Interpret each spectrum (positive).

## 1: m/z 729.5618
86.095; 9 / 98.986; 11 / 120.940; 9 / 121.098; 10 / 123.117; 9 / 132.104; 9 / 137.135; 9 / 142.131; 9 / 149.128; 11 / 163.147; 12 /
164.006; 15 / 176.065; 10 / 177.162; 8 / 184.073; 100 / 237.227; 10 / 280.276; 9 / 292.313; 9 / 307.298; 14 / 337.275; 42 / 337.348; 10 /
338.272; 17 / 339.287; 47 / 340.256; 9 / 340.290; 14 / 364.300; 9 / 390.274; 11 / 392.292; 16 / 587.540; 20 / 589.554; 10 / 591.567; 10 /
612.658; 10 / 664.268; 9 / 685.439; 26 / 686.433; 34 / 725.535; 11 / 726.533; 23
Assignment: By mass alone: 123.117 C9H15+, 86.095 C5H12N+. Retention time: 785 s.

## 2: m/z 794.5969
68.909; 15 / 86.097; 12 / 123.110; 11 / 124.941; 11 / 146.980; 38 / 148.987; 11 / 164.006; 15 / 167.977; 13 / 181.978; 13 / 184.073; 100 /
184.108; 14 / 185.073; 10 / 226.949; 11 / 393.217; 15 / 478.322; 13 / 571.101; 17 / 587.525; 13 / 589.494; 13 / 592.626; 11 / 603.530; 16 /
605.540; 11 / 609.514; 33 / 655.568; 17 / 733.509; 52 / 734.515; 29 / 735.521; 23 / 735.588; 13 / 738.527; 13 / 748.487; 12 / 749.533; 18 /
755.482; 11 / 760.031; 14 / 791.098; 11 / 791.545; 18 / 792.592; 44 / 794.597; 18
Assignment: Neutral losses: C2H7N to 749.533, C3H9N to 735.521. By mass alone: 86.097 C5H12N+. Retention time: 731 s.

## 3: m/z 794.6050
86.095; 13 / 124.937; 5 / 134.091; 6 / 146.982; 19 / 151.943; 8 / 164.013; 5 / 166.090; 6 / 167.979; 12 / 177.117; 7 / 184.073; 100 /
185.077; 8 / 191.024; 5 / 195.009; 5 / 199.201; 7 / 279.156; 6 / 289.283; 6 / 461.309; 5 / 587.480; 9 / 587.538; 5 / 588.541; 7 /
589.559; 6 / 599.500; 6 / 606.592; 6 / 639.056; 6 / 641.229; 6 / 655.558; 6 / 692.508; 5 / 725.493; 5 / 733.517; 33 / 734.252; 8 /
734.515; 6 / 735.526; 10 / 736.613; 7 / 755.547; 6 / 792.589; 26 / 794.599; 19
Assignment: Peaks explained: 735.526 C43H76O7P+, 599.500 C39H67O4+, 588.541 C35H75NO3P+, 587.480 C34H68O5P+, 146.982 C4H4O4P+, 86.095 C5H12N+. Probably PC O-38:5, C46H84NO7P, as [M+H]+. Retention time: 685 s.

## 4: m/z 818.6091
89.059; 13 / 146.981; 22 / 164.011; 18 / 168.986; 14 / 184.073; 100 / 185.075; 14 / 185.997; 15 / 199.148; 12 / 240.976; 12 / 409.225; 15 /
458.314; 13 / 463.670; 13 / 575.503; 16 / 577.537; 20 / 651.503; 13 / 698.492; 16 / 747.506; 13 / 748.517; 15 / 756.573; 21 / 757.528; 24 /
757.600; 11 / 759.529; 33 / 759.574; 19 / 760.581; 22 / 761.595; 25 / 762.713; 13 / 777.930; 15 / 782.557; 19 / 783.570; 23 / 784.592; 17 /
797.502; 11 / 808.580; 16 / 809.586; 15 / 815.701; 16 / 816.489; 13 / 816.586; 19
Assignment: Neutral losses: H2O + NH3 to 783.570, C3H9N to 759.529. By mass alone: 89.059 C4H9O2+. Retention time: 751 s.

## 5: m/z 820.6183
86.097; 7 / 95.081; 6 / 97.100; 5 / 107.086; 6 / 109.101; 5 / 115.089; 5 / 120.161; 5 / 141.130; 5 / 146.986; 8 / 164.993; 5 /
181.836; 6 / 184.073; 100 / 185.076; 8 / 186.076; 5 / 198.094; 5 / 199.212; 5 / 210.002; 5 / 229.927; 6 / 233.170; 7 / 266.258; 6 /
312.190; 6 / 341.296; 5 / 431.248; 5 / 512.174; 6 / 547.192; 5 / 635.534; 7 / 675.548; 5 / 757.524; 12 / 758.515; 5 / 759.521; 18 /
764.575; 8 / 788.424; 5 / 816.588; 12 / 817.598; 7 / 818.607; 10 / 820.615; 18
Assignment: Main product ions: 312.190 C13H31NO5P+, 107.086 C8H11+, 97.100 C7H13+, 86.097 C5H12N+. Probably PC O-40:6, C48H86NO7P, as [M+H]+. Retention time: 624 s.

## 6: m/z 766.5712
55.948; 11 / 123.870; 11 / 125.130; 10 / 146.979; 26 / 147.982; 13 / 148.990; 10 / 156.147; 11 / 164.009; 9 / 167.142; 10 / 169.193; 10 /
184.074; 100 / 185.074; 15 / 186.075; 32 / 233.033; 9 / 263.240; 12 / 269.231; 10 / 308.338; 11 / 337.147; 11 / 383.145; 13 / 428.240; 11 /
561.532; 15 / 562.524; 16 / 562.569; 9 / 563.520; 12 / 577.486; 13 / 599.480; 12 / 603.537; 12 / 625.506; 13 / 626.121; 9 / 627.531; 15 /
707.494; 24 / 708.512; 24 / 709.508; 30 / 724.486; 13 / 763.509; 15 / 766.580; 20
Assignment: Fragments: 709.508 C41H74O7P+, 707.494 C41H72O7P+, 627.531 C41H71O4+, 186.075 C8H12NO4+. Ion formula probably C44H81NO7P+. Retention time: 726 s.

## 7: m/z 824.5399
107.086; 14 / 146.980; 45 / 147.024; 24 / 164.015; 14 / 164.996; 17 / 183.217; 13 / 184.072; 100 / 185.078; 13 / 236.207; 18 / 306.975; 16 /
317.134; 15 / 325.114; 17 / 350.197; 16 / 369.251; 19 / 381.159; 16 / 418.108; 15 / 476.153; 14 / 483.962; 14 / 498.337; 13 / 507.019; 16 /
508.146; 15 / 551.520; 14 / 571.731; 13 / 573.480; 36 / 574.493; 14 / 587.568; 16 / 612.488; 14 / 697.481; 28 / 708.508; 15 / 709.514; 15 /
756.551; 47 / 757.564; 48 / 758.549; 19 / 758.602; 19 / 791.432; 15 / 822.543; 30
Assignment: Main product ions: 381.159 C23H26O3P+, 350.197 C19H28NO5+. Ion formula probably C45H79NO10P+. Retention time: 743 s.

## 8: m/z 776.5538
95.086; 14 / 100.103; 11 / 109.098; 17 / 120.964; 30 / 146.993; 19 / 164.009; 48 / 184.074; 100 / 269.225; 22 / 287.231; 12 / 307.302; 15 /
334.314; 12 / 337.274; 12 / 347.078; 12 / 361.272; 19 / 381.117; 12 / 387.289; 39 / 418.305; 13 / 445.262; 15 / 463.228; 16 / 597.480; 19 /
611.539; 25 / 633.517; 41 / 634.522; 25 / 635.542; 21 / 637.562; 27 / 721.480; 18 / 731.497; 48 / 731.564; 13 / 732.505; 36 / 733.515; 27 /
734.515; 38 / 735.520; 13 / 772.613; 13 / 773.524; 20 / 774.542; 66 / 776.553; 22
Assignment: Ion formula probably C45H79NO7P+. A better scan would help confirm this. Retention time: 654 s.

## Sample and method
Mass spectrometer: maXis
Run type: blank
Dataset: 3D WinCF Tubes
Accession: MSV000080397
